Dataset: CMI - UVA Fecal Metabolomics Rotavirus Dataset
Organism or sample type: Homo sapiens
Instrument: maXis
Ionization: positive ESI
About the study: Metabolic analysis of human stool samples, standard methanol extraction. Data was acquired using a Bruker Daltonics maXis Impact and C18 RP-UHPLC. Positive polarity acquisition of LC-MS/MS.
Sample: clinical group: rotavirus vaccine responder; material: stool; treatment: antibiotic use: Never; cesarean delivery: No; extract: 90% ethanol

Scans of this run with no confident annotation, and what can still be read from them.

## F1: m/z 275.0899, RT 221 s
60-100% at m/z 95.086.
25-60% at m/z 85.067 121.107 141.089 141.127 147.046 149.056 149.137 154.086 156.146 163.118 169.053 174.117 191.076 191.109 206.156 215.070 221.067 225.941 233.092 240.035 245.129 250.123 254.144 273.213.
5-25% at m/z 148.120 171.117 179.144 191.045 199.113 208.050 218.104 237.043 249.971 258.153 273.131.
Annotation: Low-mass fragments fit 171.117 C13H15+, 95.086 C7H11+.

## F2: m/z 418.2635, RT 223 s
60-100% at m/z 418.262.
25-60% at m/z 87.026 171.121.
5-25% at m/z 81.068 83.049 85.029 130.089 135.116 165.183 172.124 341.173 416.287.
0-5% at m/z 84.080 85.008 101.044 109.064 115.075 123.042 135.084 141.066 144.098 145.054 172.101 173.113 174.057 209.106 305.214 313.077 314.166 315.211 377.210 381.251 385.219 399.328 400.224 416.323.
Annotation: Ion formula probably C21H40NO5S+. (p = 0.59).
Peak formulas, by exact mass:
83.049 C5H7O+
85.029 C4H5O2+
87.026 C4H7S+
135.084 C6H15OS+
171.121 C10H19S+
305.214 C19H29O3+
418.262 C21H40NO5S+ (precursor)

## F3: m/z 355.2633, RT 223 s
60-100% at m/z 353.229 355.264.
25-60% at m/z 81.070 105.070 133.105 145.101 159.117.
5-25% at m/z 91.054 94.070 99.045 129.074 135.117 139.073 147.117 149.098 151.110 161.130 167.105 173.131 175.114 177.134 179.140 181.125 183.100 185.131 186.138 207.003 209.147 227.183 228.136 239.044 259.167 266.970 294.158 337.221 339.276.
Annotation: Ion formula C24H35O2+; adduct and structure open. A better scan would help confirm this. Some main peaks are unassigned, so the spectrum may be mixed.
